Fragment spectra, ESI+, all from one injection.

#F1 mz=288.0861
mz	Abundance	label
288.0864	100	C15H14NO5+ (precursor)
228.0652	21	C13H10NO3+ (loss of C2H4O2)
229.0726	16	C13H11NO3+•
113.0596	15	C6H9O2+
142.0862	12
72.0807	12
86.0963	10
113.0344	7
214.0862	7	C13H12NO2+ (loss of C2H2O3)
185.1648	6
151.0726	6
244.0964	5	C14H14NO3+ (loss of CO2)
139.0725	5
171.1488	5
97.0284	5	C5H5O2+
115.0388	5	C5H7O3+
212.0704	3	C13H10NO2+ (loss of C2H4O3)
199.1441	3
271.0579	2
69.0335	2	C4H5O+
213.1591	2
255.0838	2
116.0705	2
85.0283	2	C4H5O2+
172.0969	2
165.0540	2	C9H9O3+
126.0548	2	C6H8NO2+
55.0180	1	C3H3O+
143.0901	1
70.0651	1	C4H8N+
175.0603	1
84.0808	1
95.0492	1	C6H7O+
241.1546	1
175.1059	1
114.0630	1
-> C15H14NO5+; most likely C15H13NO5 as [M+H]+. No structure assigned. Estimated probability 0.77. Retention time: 0.5 min.

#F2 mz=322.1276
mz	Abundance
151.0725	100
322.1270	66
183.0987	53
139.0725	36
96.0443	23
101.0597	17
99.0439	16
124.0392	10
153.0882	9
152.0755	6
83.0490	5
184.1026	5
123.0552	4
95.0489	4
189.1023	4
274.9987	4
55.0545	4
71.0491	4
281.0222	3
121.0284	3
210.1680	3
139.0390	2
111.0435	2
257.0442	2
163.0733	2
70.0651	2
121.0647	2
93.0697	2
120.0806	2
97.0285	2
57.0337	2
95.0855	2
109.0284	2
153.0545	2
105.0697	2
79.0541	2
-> By mass alone: 124.0392 C6H6NO2+, 101.0597 C5H9O2+, 99.0439 C5H7O2+, 96.0443 C5H6NO+, 83.0490 C5H7O+. No formula scored well. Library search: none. Retention time: 0.6 min.

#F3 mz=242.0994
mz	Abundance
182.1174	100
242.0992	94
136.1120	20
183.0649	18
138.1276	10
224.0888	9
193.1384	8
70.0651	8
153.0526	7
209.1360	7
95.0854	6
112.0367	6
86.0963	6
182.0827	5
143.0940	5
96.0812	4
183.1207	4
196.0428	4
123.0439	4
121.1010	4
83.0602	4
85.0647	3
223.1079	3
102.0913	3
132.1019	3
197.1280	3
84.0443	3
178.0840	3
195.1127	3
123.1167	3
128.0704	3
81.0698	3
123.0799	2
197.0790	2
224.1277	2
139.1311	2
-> Best ion formula, uncertain: C9H17NNaO5+. A better scan would help confirm this. Retention time: 0.6 min.

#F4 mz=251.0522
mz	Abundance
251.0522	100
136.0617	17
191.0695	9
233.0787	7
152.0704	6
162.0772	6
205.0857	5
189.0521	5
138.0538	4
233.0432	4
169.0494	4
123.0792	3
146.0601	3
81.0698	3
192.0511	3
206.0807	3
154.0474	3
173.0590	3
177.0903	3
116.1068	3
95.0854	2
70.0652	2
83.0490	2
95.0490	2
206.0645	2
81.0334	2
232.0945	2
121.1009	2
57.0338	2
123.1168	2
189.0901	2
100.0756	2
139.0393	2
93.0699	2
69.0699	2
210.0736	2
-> By mass alone: 169.0494 C8H9O4+, 139.0393 C7H7O3+, 136.0617 C5H6N5+, 100.0756 C5H10NO+, 95.0854 C7H11+, 95.0490 C6H7O+, 93.0699 C7H9+, 83.0490 C5H7O+, 81.0698 C6H9+, 81.0334 C5H5O+, 70.0652 C4H8N+, 69.0699 C5H9+, 57.0338 C3H5O+. Possible markers: 136.0617 (protonated adenine). No formula scored well. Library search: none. Retention time: 0.6 min.

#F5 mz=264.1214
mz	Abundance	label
223.0687	100
120.0573	81	C8H8O+•
223.0937	60
95.0854	31	C7H11+
81.0698	29	C6H9+
168.0779	26	C9H12O3+•
245.2263	24
107.0854	23	C8H11+
109.1011	23	C8H13+
73.0283	20	C3H5O2+
123.1167	18	C9H15+
67.0543	17	C5H7+
139.0389	15	C7H7O3+
107.0490	12	C7H7O+
222.0817	11
121.1010	11	C9H13+
133.1009	11	C10H13+
93.0699	10	C7H9+
80.0261	10
264.1232	10	C14H18NO4+ (precursor)
203.1064	9	C13H15O2+ (loss of CH3NO2)
69.0699	9	C5H9+
147.1167	9	C11H15+
135.1167	9	C10H15+
135.0804	8	C9H11O+
79.0542	8	C6H7+
83.0855	8	C6H11+
246.2291	8
246.0799	8
161.1323	8	C12H17+
119.0855	8	C9H11+
101.0595	8	C5H9O2+
57.0701	7	C4H9+
163.1476	7
149.1326	7	C11H17+
163.0751	7	C10H11O2+
-> Best ion formula, uncertain: C14H18NO4+. A better scan would help confirm this. Estimated probability 0.61. Retention time: 0.7 min.

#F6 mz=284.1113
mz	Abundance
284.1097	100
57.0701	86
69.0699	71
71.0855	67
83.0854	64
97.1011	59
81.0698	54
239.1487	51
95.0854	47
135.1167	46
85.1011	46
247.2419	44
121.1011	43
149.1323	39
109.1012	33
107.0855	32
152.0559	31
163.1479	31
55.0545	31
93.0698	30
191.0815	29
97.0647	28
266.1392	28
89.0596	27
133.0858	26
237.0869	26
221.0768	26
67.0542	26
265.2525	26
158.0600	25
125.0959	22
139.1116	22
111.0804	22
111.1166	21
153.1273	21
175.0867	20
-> By mass alone: 153.1273 C10H17O+, 139.1116 C9H15O+, 133.0858 C6H13O3+, 125.0959 C8H13O+, 121.1011 C9H13+, 111.1166 C8H15+, 111.0804 C7H11O+, 109.1012 C8H13+, 107.0855 C8H11+, 97.1011 C7H13+, 97.0647 C6H9O+, 95.0854 C7H11+, 93.0698 C7H9+, 89.0596 C4H9O2+, 85.1011 C6H13+, 83.0854 C6H11+, 81.0698 C6H9+, 71.0855 C5H11+, 69.0699 C5H9+, 67.0542 C5H7+, 57.0701 C4H9+, 55.0545 C4H7+. Possible markers: 133.0858 (polyethylene glycol unit), 89.0596 (polyethylene glycol unit). No formula scored well. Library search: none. Retention time: 0.7 min.

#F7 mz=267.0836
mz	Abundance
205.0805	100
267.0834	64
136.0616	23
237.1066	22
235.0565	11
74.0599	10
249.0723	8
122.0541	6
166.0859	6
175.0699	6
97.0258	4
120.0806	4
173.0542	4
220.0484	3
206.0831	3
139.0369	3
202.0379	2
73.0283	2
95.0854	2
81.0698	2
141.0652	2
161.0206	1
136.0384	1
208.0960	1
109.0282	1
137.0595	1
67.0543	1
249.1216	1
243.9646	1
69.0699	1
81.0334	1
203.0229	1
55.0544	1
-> Ion formula C11H16NaO6+; adduct and structure open. A better scan would help confirm this. Much of the strong signal is not assigned to this ion. Retention time: 0.7 min.

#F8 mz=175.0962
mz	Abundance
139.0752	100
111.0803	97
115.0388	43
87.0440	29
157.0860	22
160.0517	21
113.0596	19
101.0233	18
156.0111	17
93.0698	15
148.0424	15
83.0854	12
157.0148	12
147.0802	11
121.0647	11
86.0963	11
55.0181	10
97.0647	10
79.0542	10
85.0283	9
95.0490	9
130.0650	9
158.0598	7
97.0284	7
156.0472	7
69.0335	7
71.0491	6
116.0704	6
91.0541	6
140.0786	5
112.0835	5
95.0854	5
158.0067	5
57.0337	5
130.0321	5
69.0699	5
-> Losses from the precursor: H2O to 157.0860, 2 H2O to 139.0752, 3 H2O to 121.0647, CH2O2 + H2O to 111.0803. By mass alone: 157.0860 C8H13O3+, 130.0650 C9H8N+, 116.0704 C5H10NO2+, 115.0388 C5H7O3+, 113.0596 C6H9O2+, 111.0803 C7H11O+, 101.0233 C4H5O3+, 97.0647 C6H9O+, 95.0854 C7H11+, 87.0440 C4H7O2+, 85.0283 C4H5O2+, 83.0854 C6H11+, 71.0491 C4H7O+, 69.0335 C4H5O+, 55.0181 C3H3O+. No formula scored well. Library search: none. Retention time: 0.8 min.

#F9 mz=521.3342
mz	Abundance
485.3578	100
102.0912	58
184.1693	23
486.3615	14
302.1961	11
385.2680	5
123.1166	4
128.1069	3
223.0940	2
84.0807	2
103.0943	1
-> Best ion formula, uncertain: C30H46N2NaO4+. Another ion of the same compound would help confirm this. Much of the strong signal is not assigned to this ion. Retention time: 1.1 min.

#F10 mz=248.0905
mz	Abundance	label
248.0916	100	C13H14NO4+ (precursor)
161.0596	33	C10H9O2+ (loss of C3H5NO2)
121.1011	32
81.0697	32	C6H9+
95.0854	31	C7H11+
165.0890	27
213.0756	26
230.0802	25	C13H12NO3+ (loss of H2O)
151.0736	25
93.0697	25	C7H9+
107.0853	24	C8H11+
120.0808	24	C8H10N+
133.0646	24	C9H9O+
69.0699	24	C5H9+
137.0583	23
79.0541	22	C6H7+
179.0705	21	C10H11O3+ (loss of C3H3NO)
202.0865	20	C12H12NO2+ (loss of CH2O2)
135.1165	20
119.0855	19	C9H11+
97.0645	19	C6H9O+
67.0543	19	C5H7+
221.0796	18	C12H13O4+ (loss of HCN)
123.0441	17	C7H7O2+
97.0281	17	C5H5O2+
205.0853	17	C12H13O3+ (loss of HNCO)
231.0642	16	C13H11O4+ (loss of NH3)
109.1010	16
163.0744	15	C10H11O2+ (loss of C3H3NO2)
203.0688	15
55.0545	15	C4H7+
208.0942	15
105.0699	15	C8H9+
95.0489	15	C6H7O+
207.1001	15
184.0060	15
-> Best ion formula, uncertain: C13H14NO4+. A better scan would help confirm this. Estimated probability 0.69. Retention time: 1.1 min.

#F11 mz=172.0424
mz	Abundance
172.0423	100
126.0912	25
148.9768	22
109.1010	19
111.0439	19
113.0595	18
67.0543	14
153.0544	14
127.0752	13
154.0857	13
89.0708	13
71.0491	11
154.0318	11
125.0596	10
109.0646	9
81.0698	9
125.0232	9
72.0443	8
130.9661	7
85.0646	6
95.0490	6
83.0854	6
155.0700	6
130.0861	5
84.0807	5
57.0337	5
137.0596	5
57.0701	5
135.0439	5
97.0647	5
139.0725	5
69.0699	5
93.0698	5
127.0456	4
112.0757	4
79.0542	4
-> Best ion formula, uncertain: C7H10NO2S+. Possibly formed in the source. Retention time: 1.2 min.

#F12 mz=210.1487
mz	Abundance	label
113.0595	100	C6H9O2+ (loss of C6H11N)
210.1485	66	C12H20NO2+ (precursor)
165.0543	18
193.0970	17
123.0439	17	C7H7O2+ (loss of C5H13N)
191.0697	17
151.0388	15
95.0490	11	C6H7O+
170.0810	11
168.0648	11
193.0492	10
154.0496	9
150.0266	8
121.0646	8	C8H9O+ (loss of C4H11NO)
182.0810	8
165.1021	8
192.0655	7
164.0694	7
149.0233	7
136.0756	6	C8H10NO+ (loss of C4H10O)
137.0597	6	C8H9O2+ (loss of C4H11N)
167.0700	5
98.0964	5	C6H12N+
97.0647	5	C6H9O+
111.0552	5
147.0916	5
81.0697	5	C6H9+
163.0747	5
150.0543	5
122.0598	4	C7H8NO+ (loss of C5H12O)
169.0490	4
86.0963	4	C5H12N+
69.0699	4	C5H9+
83.0490	4
151.0747	4
176.0465	4
-> Ion formula C12H20NO2+; adduct and structure open. A better scan would help confirm this. Estimated probability 0.96. Retention time: 1.2 min.

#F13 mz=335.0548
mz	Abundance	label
291.1812	100
299.0342	89	C13H13Cl2N2O2+ (loss of 2 H2O)
287.0345	88	C12H13Cl2N2O2+ (loss of CH4O2)
95.0602	55	C5H7N2+
293.0578	29	C12H17Cl2NO3+•
230.1648	25
257.0242	24	C11H11Cl2N2O+ (loss of C2H6O3)
270.0423	22
288.0546	21
136.0866	17
245.0240	15	C10H11Cl2N2O+ (loss of C3H6O3)
112.0867	15
178.0978	15	C11H14O2+•
130.0649	14	C9H8N+
118.0650	13	C8H8N+
178.0408	12	C10H9ClN+
257.0823	11
248.1755	11
190.0860	9	C11H12NO2+
139.0390	8	C7H7O3+
180.1015	8	C10H14NO2+
269.0239	8	C12H11Cl2N2O+ (loss of CH6O3)
148.0754	7	C9H10NO+
245.1052	7
292.1837	7
311.0685	7
294.0627	6
300.0380	6
197.1290	6	C10H17N2O2+
172.0754	5	C11H10NO+
289.0555	5
165.0910	5	C10H13O2+
93.0699	5	C7H9+
273.1713	5
179.0695	5	C10H11O3+
227.0139	4	C10H9Cl2N2+
-> Best ion formula, uncertain: C13H17Cl2N2O4+. Estimated probability 0.78. Retention time: 1.3 min.

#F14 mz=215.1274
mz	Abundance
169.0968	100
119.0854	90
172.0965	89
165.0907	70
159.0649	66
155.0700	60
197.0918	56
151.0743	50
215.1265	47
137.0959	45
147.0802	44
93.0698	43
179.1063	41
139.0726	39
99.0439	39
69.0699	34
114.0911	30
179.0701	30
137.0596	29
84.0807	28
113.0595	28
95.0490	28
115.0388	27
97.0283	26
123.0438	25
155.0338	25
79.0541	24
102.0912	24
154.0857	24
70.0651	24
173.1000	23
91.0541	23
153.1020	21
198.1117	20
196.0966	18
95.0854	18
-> Losses from the precursor: 2 H2O to 179.1063, C4H8 to 159.0649, C6H10O4 to 69.0699. By mass alone: 172.0965 C8H14NO3+, 169.0968 C8H13N2O2+, 159.0649 C7H11O4+, 155.0700 C8H11O3+, 154.0857 C8H12NO2+, 153.1020 C8H13N2O+, 137.0959 C9H13O+, 115.0388 C5H7O3+, 113.0595 C6H9O2+, 99.0439 C5H7O2+, 97.0283 C5H5O2+, 95.0854 C7H11+, 95.0490 C6H7O+, 93.0698 C7H9+, 84.0807 C5H10N+, 79.0541 C6H7+, 70.0651 C4H8N+, 69.0699 C5H9+. Possible markers: 84.0807 (lysine or pipecolate immonium), 70.0651 (proline immonium). No formula scored well. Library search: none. Retention time: 1.3 min.

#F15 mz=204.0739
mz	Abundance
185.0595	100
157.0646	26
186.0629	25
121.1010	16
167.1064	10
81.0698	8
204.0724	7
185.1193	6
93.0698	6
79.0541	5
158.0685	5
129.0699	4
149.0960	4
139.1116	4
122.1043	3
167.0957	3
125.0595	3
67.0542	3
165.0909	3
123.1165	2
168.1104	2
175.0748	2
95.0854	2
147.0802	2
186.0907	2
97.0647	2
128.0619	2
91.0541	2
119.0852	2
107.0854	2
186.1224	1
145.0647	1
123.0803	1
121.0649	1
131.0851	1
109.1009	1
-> C12H11O3+; most likely C12H10O3 as [M+H]+. No structure assigned. The selected precursor is its M+1 isotope peak. Estimated probability 0.76. Retention time: 1.5 min.

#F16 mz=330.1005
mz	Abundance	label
252.0685	100	C12H14NO3S+ (loss of C2H6O3)
298.0736	49	C13H16NO5S+ (loss of CH4O)
203.0701	26	C12H11O3+
206.0634	26	C11H12NOS+
185.0597	25	C12H9O2+
116.0705	22	C5H10NO2+
187.1440	21
257.0695	20
89.0596	19	C4H9O2+
229.0912	15
165.0908	13	C10H13O2+
120.0807	12	C8H10N+
183.1017	12	C10H15O3+
81.0699	11	C6H9+
201.1122	11	C10H17O4+
109.1010	11	C8H13+
275.0803	10
271.1050	10	C12H17NO6+•
121.1011	10	C9H13+
196.0944	10
253.0716	9
147.0493	9
93.0696	8	C7H9+
196.0428	8	C9H10NO2S+
79.0542	8	C6H7+
220.0859	7
129.0545	7	C6H9O3+
71.0491	7	C4H7O+
86.0961	6	C5H12N+
242.0476	6	C10H12NO4S+ (loss of C4H8O2)
273.0412	6
149.0227	6	C8H5O3+
95.0854	6	C7H11+
95.0491	5	C6H7O+
173.0834	5
123.1164	5	C9H15+
-> C14H20NO6S+; most likely C14H19NO6S as [M+H]+. No structure assigned. A better scan would help confirm this. Estimated probability 0.81. Retention time: 1.5 min.

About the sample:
MS platform: Q Exactive
Preparation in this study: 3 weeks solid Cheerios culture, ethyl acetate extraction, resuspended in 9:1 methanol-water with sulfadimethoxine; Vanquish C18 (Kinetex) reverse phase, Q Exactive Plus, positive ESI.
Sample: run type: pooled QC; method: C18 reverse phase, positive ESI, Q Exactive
Title: Chemical and Genetic Fungal Diversity
